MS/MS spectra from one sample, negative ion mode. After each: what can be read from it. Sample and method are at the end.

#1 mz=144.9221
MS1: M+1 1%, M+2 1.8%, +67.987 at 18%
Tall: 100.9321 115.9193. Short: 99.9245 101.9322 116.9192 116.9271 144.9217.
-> Likely inorganic or metal-containing ion. Retention 9.9 min. Collision energy 21.5.

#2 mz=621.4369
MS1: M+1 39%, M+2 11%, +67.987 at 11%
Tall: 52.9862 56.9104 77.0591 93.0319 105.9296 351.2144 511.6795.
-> Ion formula probably C36H61O8-. Some main peaks are unassigned, so the spectrum may be mixed. Retention 9.8 min. Collision energy 21.5.

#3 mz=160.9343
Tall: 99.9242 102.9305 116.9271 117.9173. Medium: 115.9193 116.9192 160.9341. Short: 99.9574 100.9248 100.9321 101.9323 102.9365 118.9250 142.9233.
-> Likely inorganic or metal-containing ion. The spectrum may be mixed. Retention 9.9 min. Collision energy 21.5.

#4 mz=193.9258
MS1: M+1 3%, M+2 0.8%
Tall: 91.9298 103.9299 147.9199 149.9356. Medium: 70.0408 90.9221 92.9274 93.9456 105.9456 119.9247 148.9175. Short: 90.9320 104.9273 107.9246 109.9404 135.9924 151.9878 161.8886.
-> Likely inorganic or metal-containing ion. Retention 9.8 min. Collision energy 21.5.

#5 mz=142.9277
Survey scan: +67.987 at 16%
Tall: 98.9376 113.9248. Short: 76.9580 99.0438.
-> Likely inorganic or metal-containing ion. Retention 9.7 min. Collision energy 21.5.

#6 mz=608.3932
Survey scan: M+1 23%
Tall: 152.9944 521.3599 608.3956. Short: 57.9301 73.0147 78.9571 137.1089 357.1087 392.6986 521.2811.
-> Likely the lipid PS O-24:0 (C30H60NO9P, [M-H]-). Retention 9.7 min. Collision energy 21.5.
Fragment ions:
608.3956: C30H59NO9P- precursor
521.3599: C27H54O7P- (C3H5NO2 lost)

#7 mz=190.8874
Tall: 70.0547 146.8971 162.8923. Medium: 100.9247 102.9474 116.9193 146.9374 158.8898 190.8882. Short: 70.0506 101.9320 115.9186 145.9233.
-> Likely inorganic or metal-containing ion. The spectrum may be mixed. Retention 9.7 min. Collision energy 21.5.

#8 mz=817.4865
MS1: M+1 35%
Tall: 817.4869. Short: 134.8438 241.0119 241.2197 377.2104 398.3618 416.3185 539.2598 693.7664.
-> Likely the lipid PI 33:3 (C42H75O13P, [M-H]-). Retention 9.8 min. Collision energy 21.5.

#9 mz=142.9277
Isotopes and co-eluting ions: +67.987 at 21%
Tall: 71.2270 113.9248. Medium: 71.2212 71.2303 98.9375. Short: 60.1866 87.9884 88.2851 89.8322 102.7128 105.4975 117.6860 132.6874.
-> Likely inorganic or metal-containing ion. This scan alone may not settle the call. Retention 9.8 min. Collision energy 21.5.

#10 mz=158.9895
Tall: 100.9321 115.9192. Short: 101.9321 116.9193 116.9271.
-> Likely inorganic or metal-containing ion. The spectrum may be mixed. Retention 9.8 min. Collision energy 21.5.

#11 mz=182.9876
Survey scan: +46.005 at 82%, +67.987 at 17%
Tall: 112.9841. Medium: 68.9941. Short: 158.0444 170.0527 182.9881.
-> Likely inorganic or metal-containing ion. This scan alone may not settle the call. Retention 9.7 min. Collision energy 21.5.

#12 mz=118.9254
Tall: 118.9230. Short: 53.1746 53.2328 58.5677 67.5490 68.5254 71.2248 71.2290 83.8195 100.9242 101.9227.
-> Likely inorganic or metal-containing ion. This scan alone may not settle the call. The spectrum may be mixed. Retention 9.8 min. Collision energy 21.5.

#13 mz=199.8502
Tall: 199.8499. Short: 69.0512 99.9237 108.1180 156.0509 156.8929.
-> Likely inorganic or metal-containing ion. This scan alone may not settle the call. Retention 9.7 min. Collision energy 21.5.

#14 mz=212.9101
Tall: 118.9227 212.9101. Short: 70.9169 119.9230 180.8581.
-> Likely inorganic or metal-containing ion. Retention 9.7 min. Collision energy 21.5.

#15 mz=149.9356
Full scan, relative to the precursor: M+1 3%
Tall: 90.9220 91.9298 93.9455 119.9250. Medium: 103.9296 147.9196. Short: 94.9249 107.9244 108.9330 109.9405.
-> Likely inorganic or metal-containing ion. Retention 9.9 min. Collision energy 21.5.

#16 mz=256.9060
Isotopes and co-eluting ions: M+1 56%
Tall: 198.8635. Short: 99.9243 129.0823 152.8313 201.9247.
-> Likely inorganic or metal-containing ion. Retention 9.7 min. Collision energy 21.5.

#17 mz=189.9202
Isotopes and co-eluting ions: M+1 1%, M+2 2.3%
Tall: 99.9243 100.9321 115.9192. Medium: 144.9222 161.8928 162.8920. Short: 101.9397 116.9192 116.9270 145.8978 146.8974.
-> Likely inorganic or metal-containing ion. Retention 9.7 min. Collision energy 21.5.

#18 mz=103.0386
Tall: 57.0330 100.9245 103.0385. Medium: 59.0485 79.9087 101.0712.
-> Neutral losses: CO2 to 59.0485, CH2O2 to 57.0330. Formula: undetermined. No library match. Retention 9.7 min. Collision energy 21.5.

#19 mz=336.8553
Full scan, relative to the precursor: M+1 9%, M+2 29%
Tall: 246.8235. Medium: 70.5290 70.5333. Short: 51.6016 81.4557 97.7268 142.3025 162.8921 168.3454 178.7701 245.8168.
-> Likely inorganic or metal-containing ion. Retention 9.7 min. Collision energy 21.5.

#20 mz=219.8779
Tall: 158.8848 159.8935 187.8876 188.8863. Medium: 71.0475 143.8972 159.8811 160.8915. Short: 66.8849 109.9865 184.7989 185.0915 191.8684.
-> Likely inorganic or metal-containing ion. Retention 9.8 min. Collision energy 21.5.

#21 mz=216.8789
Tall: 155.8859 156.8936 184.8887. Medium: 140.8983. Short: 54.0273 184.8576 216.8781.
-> Likely inorganic or metal-containing ion. Retention 9.7 min. Collision energy 21.5.

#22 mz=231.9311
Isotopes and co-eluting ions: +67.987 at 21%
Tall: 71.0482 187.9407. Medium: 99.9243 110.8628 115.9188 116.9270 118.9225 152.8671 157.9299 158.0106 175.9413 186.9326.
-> Likely inorganic or metal-containing ion. Retention 9.9 min. Collision energy 21.5.

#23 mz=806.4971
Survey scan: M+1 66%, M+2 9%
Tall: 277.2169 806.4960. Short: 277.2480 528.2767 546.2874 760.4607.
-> Likely the lipid PS 38:6 (C44H74NO10P, [M-H]-). Retention 9.8 min. Collision energy 21.5.
Fragment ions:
806.4960: C44H73NO10P- precursor
277.2169: C18H29O2-

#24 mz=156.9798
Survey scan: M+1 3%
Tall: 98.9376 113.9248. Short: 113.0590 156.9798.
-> Likely inorganic or metal-containing ion. Retention 9.8 min. Collision energy 21.5.

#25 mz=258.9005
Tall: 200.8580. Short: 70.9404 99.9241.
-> Likely inorganic or metal-containing ion. This scan alone may not settle the call. Retention 9.8 min. Collision energy 21.5.

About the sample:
Source: Solanum lycopersicum
MS platform: Thermo Q Exactive Plus Orbitrap
Treatment: control (no waterlogging)
Extract: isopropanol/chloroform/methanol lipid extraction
Strain: Moneymaker
Method: C30 reversed phase, negative mode
Material: roots
Sample: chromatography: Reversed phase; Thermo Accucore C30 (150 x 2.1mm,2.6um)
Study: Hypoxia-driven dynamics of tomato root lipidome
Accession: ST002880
